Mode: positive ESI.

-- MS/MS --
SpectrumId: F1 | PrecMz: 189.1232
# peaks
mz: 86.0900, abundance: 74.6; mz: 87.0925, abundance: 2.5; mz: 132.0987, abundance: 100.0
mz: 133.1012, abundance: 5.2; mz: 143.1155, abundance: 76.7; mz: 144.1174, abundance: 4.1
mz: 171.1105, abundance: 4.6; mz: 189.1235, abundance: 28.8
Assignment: The ion is C8H17N2O3+. This scan alone may not settle the call. Some main peaks are unassigned, so the spectrum may be mixed. Eluted at 32 s.

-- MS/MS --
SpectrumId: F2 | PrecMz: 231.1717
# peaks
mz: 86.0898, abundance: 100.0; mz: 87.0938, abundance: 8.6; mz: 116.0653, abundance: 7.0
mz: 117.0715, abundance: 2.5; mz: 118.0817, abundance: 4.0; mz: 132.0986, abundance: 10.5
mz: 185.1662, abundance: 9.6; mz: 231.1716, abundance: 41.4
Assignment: Likely formula C11H22N2O3 ([M+H]+, ion C11H23N2O3+). Some main peaks are unassigned, so the spectrum may be mixed. Eluted at 43 s.

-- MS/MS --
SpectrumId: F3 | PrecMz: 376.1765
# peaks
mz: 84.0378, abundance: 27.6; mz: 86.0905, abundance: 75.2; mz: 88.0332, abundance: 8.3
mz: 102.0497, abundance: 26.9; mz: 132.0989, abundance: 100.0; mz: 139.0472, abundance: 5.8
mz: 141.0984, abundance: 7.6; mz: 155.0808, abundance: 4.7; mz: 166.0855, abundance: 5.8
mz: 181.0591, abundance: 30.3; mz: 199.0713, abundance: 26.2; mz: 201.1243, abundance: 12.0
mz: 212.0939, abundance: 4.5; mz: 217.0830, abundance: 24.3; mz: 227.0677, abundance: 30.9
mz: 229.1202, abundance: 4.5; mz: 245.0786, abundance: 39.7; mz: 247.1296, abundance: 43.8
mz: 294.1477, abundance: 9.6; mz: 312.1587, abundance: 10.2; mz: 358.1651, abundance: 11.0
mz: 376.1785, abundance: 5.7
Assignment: Neutral losses: H2O to 358.1651, CH2O2 + H2O to 312.1587. Eluted at 47 s.

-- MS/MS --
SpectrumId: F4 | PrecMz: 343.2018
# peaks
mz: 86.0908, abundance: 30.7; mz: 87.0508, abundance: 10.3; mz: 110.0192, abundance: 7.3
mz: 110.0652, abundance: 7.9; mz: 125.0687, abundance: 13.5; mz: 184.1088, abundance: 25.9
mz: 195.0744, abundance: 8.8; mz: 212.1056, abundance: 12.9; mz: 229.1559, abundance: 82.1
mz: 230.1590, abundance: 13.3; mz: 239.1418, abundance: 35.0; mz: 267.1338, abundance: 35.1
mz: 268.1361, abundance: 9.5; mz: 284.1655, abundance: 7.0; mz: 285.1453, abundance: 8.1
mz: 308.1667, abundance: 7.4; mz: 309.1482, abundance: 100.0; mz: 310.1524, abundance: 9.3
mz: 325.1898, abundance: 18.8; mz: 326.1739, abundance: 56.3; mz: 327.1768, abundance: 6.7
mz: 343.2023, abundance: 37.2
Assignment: Neutral losses: NH3 to 326.1739, H2O to 325.1898. Eluted at 52 s.

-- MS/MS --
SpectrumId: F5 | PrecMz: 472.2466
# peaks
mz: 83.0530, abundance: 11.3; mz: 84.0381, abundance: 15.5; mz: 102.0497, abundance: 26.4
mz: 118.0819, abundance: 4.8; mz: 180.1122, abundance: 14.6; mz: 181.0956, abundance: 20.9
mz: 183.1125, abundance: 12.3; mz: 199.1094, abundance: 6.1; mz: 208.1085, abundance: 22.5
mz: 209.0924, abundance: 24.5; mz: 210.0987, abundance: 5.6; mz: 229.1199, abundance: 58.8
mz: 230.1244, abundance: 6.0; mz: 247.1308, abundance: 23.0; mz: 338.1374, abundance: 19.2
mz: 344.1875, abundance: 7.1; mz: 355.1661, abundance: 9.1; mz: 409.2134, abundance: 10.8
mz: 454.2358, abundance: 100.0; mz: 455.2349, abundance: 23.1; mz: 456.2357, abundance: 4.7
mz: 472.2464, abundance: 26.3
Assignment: Neutral losses: H2O to 454.2358. Candidate ion formulas, none certain: C22H38N3O6S+, score 0.28. Eluted at 55 s.

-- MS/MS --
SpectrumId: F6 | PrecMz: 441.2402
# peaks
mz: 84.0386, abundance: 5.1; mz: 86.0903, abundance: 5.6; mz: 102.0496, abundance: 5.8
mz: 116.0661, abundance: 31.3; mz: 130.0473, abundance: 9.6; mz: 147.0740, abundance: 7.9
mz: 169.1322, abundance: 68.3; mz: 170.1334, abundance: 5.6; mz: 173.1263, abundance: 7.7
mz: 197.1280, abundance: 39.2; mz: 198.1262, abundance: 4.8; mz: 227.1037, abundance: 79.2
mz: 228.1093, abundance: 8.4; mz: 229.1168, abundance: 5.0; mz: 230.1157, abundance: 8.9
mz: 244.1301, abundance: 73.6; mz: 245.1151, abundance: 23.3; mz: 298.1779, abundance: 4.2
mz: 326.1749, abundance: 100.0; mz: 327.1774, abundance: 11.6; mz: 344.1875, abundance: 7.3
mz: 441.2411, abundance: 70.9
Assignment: Candidate ion formulas, none certain: C22H37N2O5S+, score 0.11. Eluted at 56 s.

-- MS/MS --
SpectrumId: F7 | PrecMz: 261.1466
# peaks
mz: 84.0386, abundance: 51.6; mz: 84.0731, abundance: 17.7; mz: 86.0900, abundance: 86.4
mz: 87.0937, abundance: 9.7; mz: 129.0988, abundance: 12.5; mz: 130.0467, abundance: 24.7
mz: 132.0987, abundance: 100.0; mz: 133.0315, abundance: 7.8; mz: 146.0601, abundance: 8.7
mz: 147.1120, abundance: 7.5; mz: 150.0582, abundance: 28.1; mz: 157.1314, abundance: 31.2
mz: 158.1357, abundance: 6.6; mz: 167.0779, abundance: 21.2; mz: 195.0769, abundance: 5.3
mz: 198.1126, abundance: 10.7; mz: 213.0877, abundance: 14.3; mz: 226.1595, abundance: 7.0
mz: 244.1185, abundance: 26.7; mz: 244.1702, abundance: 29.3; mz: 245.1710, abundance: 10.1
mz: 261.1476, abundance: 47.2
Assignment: The ion is C11H21N2O5+. This scan alone may not settle the call. Eluted at 59 s.

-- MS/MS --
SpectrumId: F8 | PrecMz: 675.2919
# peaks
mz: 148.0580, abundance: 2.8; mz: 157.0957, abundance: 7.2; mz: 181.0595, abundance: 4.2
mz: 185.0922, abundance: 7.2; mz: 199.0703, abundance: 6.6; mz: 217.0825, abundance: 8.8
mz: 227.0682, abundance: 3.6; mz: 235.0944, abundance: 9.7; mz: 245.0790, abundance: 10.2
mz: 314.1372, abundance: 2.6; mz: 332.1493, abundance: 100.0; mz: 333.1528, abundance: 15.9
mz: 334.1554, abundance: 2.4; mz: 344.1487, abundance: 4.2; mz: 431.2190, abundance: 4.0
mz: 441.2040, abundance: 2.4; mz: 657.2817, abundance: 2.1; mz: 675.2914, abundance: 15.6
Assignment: Candidate ion formulas, none certain: C37H43N2O10+, score 0.22; C25H47N4O17+, score 0.22; C30H47N2O15+, score 0.09. Eluted at 62 s.

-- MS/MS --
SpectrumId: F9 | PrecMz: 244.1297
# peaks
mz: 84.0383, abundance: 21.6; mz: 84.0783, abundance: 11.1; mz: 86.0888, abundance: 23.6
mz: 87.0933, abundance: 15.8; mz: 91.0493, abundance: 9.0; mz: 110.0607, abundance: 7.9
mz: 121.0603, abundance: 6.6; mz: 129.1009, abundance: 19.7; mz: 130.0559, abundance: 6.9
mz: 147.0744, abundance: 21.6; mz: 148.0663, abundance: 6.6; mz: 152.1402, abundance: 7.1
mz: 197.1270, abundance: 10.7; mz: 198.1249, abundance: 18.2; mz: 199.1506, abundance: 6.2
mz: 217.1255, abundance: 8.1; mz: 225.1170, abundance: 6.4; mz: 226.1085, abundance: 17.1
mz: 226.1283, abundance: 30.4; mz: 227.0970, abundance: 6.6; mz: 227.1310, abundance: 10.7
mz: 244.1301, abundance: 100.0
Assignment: Neutral losses: CH2O2 to 198.1249. Low-mass fragments fit 110.0607 C6H8NO+. Eluted at 64 s.

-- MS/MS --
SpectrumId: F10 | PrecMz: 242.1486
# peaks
mz: 76.0310, abundance: 2.8; mz: 84.0372, abundance: 5.5; mz: 84.0714, abundance: 4.0
mz: 85.0463, abundance: 3.1; mz: 86.0548, abundance: 3.4; mz: 86.0894, abundance: 41.5
mz: 102.0496, abundance: 3.3; mz: 120.0712, abundance: 3.0; mz: 127.0885, abundance: 3.8
mz: 130.0431, abundance: 9.0; mz: 134.0484, abundance: 3.3; mz: 141.0668, abundance: 3.7
mz: 152.1011, abundance: 7.1; mz: 153.1023, abundance: 3.3; mz: 164.1320, abundance: 2.9
mz: 169.1033, abundance: 2.9; mz: 197.1266, abundance: 54.1, id: C10H17N2O2+ (loss of CH3NO); mz: 198.1315, abundance: 7.4
mz: 225.1218, abundance: 100.0, id: C11H17N2O3+ (loss of NH3); mz: 225.1803, abundance: 3.0; mz: 226.1288, abundance: 18.0, id: C11H18N2O3+•
mz: 227.0986, abundance: 4.5
Assignment: Likely formula C11H19N3O3 ([M+H]+, ion C11H20N3O3+). Estimated probability 0.72. Eluted at 65 s.

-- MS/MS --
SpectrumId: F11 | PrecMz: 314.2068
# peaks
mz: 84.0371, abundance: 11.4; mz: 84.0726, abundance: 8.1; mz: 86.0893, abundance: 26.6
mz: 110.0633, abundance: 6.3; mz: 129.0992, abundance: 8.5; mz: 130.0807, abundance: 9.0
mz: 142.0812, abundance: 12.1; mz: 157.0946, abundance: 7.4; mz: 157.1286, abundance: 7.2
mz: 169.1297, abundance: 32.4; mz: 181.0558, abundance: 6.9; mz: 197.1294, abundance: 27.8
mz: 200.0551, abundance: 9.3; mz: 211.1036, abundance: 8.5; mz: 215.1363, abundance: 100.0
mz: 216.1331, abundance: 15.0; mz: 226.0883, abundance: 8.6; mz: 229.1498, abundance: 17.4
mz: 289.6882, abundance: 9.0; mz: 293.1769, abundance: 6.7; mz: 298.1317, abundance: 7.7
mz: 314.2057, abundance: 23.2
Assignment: Best ion formula, uncertain: C15H28N3O4+. Some main peaks are unassigned, so the spectrum may be mixed. Eluted at 67 s.

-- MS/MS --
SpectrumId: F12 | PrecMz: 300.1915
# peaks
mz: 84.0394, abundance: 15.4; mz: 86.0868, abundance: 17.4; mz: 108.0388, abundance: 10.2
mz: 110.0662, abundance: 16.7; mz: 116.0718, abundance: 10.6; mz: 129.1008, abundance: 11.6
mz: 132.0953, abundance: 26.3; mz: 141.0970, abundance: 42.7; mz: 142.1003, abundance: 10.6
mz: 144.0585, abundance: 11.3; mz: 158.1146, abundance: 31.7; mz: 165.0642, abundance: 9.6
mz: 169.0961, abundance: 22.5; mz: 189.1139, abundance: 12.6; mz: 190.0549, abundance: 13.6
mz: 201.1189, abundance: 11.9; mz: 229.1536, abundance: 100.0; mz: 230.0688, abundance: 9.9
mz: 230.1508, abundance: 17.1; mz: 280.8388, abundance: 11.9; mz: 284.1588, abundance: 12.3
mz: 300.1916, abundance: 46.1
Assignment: Best ion formula, uncertain: C14H26N3O4+. This scan alone may not settle the call. Eluted at 69 s.

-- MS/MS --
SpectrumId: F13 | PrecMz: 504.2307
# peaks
mz: 84.0366, abundance: 23.1; mz: 86.0881, abundance: 22.2; mz: 129.0598, abundance: 13.6
mz: 133.0563, abundance: 54.7; mz: 182.0420, abundance: 14.1; mz: 198.0842, abundance: 10.6
mz: 203.1008, abundance: 26.7; mz: 216.0973, abundance: 25.9, id: C8H14N3O4+; mz: 226.0780, abundance: 9.1
mz: 243.1306, abundance: 53.8, id: C6H19N4O6+; mz: 244.0921, abundance: 100.0, id: C9H14N3O5+; mz: 244.1292, abundance: 10.7, id: C10H18N3O4+
mz: 245.0958, abundance: 16.4; mz: 261.1436, abundance: 45.8, id: C11H21N2O5+; mz: 345.1425, abundance: 10.9, id: C18H21N2O5+ (loss of C2H13N3O5)
mz: 355.1223, abundance: 9.3, id: C14H19N4O7+ (loss of C6H15NO3); mz: 356.1102, abundance: 19.3; mz: 373.1361, abundance: 72.0
mz: 374.1389, abundance: 14.6; mz: 486.2242, abundance: 15.0; mz: 487.2064, abundance: 13.0
mz: 504.2306, abundance: 35.1, id: C20H34N5O10+ precursor
Assignment: Best ion formula, uncertain: C20H34N5O10+. Estimated probability 0.59. Eluted at 70 s.

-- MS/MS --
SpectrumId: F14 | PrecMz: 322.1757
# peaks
mz: 84.0744, abundance: 8.6; mz: 86.0887, abundance: 8.9; mz: 87.0932, abundance: 5.0
mz: 101.0668, abundance: 3.2; mz: 102.0482, abundance: 5.4; mz: 103.0509, abundance: 3.7
mz: 110.0647, abundance: 4.5; mz: 120.0755, abundance: 100.0, id: C3H10N3O2+; mz: 121.0774, abundance: 11.2
mz: 128.1135, abundance: 3.1; mz: 129.1008, abundance: 7.8, id: C6H13N2O+ (loss of C10H11NO3); mz: 159.0752, abundance: 3.1
mz: 219.1460, abundance: 75.4; mz: 220.1462, abundance: 7.4; mz: 223.1065, abundance: 49.0, id: C11H15N2O3+ (loss of C5H9NO)
mz: 224.1019, abundance: 6.6, id: C10H14N3O3+ (loss of C6H10O); mz: 227.1002, abundance: 5.2, id: C10H15N2O4+ (loss of C6H9N); mz: 247.1450, abundance: 29.8, id: C14H19N2O2+ (loss of C2H5NO2)
mz: 248.1484, abundance: 4.7; mz: 254.0625, abundance: 3.1; mz: 284.1232, abundance: 3.1
mz: 287.1563, abundance: 4.4
Assignment: [M+H]+ of C16H23N3O4; probably Val-Phe-Gly, CC(C)C(N)C(=O)NC(Cc1ccccc1)C(=O)NCC(=O)O or a near isomer. Likely class: Polypeptides. Estimated probability 0.75. Eluted at 70 s.
Possible structures for C16H23N3O4 [M+H]+ (probability): 0.75 Val-Phe-Gly, CC(C)C(N)C(=O)NC(Cc1ccccc1)C(=O)NCC(=O)O; 0.25 none of these

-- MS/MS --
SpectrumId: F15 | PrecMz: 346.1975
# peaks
mz: 84.0370, abundance: 8.4; mz: 84.0731, abundance: 9.9; mz: 86.0897, abundance: 21.1
mz: 102.0508, abundance: 17.6; mz: 110.0658, abundance: 4.8; mz: 118.0809, abundance: 18.0
mz: 129.0940, abundance: 4.8; mz: 130.0412, abundance: 4.6; mz: 157.0967, abundance: 4.0, id: C7H13N2O2+ (loss of C8H15NO4)
mz: 183.1100, abundance: 23.3; mz: 201.1214, abundance: 75.8, id: C9H17N2O3+ (loss of C6H11NO3); mz: 202.1237, abundance: 6.2
mz: 211.1083, abundance: 5.2, id: C10H15N2O3+ (loss of C5H13NO3); mz: 211.1396, abundance: 4.0; mz: 229.1173, abundance: 100.0, id: C10H17N2O4+ (loss of C5H11NO2)
mz: 230.1139, abundance: 5.6, id: C9H16N3O4+ (loss of C6H12O2); mz: 231.1292, abundance: 4.7; mz: 247.1293, abundance: 24.6, id: C10H19N2O5+ (loss of C5H9NO)
mz: 328.1821, abundance: 6.3; mz: 344.1613, abundance: 4.3; mz: 344.1894, abundance: 9.4
mz: 346.1973, abundance: 5.3, id: C15H28N3O6+ precursor
Assignment: Likely formula C15H27N3O6 ([M+H]+, ion C15H28N3O6+). Estimated probability 0.84. Eluted at 71 s.
Possible structures for C15H27N3O6 [M+H]+ (probability): 0.29 Glu-Val-Val, CC(C)C(NC(=O)C(NC(=O)C(N)CCC(=O)O)C(C)C)C(=O)O; 0.17 Val-Glu-Val, CC(C)C(N)C(=O)NC(CCC(=O)O)C(=O)NC(C(=O)O)C(C)C; 0.54 none of these

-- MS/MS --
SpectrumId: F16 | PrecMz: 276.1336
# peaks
mz: 84.0359, abundance: 27.1; mz: 86.0900, abundance: 10.1; mz: 91.0458, abundance: 7.5
mz: 100.0174, abundance: 12.9; mz: 120.0758, abundance: 100.0, id: C3H10N3O2+ (loss of C11H8O); mz: 121.0776, abundance: 17.0
mz: 122.0868, abundance: 7.1; mz: 127.0845, abundance: 7.1; mz: 129.0979, abundance: 6.5
mz: 130.0457, abundance: 7.3; mz: 151.0490, abundance: 8.3, id: C7H7N2O2+ (loss of C7H11NO); mz: 163.1173, abundance: 7.5
mz: 188.0668, abundance: 7.5; mz: 202.1329, abundance: 7.9, id: C12H16N3+ (loss of C2H2O3); mz: 203.1202, abundance: 7.1
mz: 214.7879, abundance: 6.7; mz: 224.0336, abundance: 6.9; mz: 231.1080, abundance: 65.5
mz: 232.1119, abundance: 28.3; mz: 247.1732, abundance: 8.7; mz: 259.1067, abundance: 96.1, id: C14H15N2O3+ (loss of NH3)
mz: 260.1075, abundance: 23.0
Assignment: Likely formula C14H17N3O3 ([M+H]+, ion C14H18N3O3+). This scan alone may not settle the call. Estimated probability 0.84. Eluted at 71 s.

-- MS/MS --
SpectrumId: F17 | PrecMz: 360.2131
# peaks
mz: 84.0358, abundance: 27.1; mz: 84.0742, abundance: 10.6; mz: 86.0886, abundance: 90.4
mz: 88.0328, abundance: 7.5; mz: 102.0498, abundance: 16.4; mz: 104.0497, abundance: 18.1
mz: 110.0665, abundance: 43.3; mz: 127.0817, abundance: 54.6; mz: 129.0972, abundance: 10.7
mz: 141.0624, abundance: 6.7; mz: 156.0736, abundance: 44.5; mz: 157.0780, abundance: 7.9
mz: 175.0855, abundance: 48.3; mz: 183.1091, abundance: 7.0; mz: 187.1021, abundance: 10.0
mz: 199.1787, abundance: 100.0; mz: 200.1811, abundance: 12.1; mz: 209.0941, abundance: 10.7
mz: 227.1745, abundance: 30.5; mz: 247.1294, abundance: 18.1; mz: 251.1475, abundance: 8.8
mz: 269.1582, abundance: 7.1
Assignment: The ion is C16H30N3O6+. This scan alone may not settle the call. Eluted at 71 s.

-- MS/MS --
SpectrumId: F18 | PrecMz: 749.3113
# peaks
mz: 84.0371, abundance: 7.1; mz: 120.0757, abundance: 100.0, id: C3H10N3O2+; mz: 121.0791, abundance: 9.7
mz: 130.0450, abundance: 8.0; mz: 147.0732, abundance: 21.6; mz: 165.0982, abundance: 30.3, id: C4H13N4O3+
mz: 181.0575, abundance: 11.6; mz: 186.0896, abundance: 15.9; mz: 198.0844, abundance: 8.4
mz: 199.0640, abundance: 6.8; mz: 242.0812, abundance: 8.4, id: C14H12NO3+; mz: 248.1365, abundance: 6.5
mz: 258.1091, abundance: 9.4; mz: 259.1054, abundance: 7.2; mz: 276.1302, abundance: 44.1, id: C9H18N5O5+
mz: 328.1208, abundance: 7.5; mz: 345.1546, abundance: 14.1; mz: 457.1566, abundance: 10.9
mz: 474.1957, abundance: 23.7; mz: 475.1839, abundance: 8.4; mz: 603.2368, abundance: 19.2
mz: 749.3090, abundance: 82.0, id: C32H45N8O13+ precursor
Assignment: Best ion formula, uncertain: C32H45N8O13+. Estimated probability 0.51. Eluted at 73 s.
Possible structures for C32H44N8O13 [M+H]+ (probability): 0.11 C=C(NC(=O)C(CCC(N)=O)NC(=O)C(N)Cc1ccccc1)C(=O)NC(CCC(=O)O)C(=O)NC(CCC(=O)O)C(=O)NC(CCC(N)=O)C(=O)O (in silico); 0.89 none of these

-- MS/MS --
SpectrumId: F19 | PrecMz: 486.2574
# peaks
mz: 84.0367, abundance: 8.0; mz: 86.0884, abundance: 3.4; mz: 102.0480, abundance: 7.6
mz: 129.0611, abundance: 10.4; mz: 147.0729, abundance: 7.9; mz: 183.1461, abundance: 2.0
mz: 223.0715, abundance: 2.0; mz: 229.1531, abundance: 100.0, id: C11H21N2O3+; mz: 230.1117, abundance: 3.1
mz: 230.1570, abundance: 11.6; mz: 240.0968, abundance: 7.5, id: C10H14N3O4+; mz: 241.0810, abundance: 5.0, id: C10H13N2O5+
mz: 244.1271, abundance: 4.0; mz: 258.1078, abundance: 15.8, id: C10H16N3O5+; mz: 484.2888, abundance: 2.8
mz: 486.2590, abundance: 3.1, id: C21H36N5O8+ precursor
Assignment: Best ion formula, uncertain: C21H36N5O8+. Estimated probability 0.78. Eluted at 75 s.

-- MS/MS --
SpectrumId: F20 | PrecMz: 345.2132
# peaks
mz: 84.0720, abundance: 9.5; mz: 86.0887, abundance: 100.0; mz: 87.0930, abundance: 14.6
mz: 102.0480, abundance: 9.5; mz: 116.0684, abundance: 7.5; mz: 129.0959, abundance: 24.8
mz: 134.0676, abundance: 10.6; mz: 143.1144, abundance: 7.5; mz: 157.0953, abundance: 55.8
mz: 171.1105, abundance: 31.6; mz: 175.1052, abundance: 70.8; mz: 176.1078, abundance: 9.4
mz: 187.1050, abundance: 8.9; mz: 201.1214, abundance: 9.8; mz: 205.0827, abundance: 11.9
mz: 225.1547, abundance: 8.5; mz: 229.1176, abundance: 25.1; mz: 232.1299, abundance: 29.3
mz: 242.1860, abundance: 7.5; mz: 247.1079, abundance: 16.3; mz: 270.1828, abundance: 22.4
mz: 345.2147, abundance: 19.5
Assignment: Best ion formula, uncertain: C15H29N4O5+. Eluted at 77 s.

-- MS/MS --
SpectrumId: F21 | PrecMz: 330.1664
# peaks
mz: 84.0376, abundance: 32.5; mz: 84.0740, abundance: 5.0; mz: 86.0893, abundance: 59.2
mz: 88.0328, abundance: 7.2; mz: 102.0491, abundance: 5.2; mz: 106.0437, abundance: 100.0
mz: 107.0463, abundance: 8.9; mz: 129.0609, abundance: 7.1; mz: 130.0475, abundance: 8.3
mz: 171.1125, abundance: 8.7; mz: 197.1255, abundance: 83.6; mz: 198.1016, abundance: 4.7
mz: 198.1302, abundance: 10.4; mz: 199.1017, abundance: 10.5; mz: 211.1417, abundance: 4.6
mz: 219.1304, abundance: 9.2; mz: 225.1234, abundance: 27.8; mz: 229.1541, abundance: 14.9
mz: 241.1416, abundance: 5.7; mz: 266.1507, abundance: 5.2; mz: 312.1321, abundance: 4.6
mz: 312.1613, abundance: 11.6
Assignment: Best ion formula, uncertain: C14H24N3O6+. This scan alone may not settle the call. Some main peaks are unassigned, so the spectrum may be mixed. Eluted at 79 s.

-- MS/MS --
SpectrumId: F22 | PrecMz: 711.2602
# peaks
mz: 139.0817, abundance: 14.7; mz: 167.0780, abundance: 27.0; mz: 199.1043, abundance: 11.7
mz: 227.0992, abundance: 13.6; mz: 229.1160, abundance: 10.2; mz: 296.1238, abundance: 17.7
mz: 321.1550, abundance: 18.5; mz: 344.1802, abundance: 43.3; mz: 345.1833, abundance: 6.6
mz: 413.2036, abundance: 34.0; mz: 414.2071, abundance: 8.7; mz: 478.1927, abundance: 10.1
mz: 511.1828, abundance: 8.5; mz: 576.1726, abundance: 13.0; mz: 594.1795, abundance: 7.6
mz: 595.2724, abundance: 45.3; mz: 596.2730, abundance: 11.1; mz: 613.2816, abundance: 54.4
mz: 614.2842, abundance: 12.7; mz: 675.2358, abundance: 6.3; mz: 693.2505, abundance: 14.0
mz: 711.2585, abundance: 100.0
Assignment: Neutral losses: H2O to 693.2505, 2 H2O to 675.2358, H3PO4 to 613.2816. Eluted at 81 s.

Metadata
Species named by the depositors: Homo sapiens
Acquired on: maXis
Preparation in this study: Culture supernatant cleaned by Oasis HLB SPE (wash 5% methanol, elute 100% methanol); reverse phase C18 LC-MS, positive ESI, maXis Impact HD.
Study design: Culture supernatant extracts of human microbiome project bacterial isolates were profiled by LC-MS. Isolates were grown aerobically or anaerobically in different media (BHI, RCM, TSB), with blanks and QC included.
Medium: tryptic soy broth
Extract: SPE, 100% methanol elution
Method: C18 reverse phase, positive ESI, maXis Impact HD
Strain: Staphylococcus epidermidis NIH04008
Setting: aerobic
Material: culture supernatant
Data set: HMP cultures full set
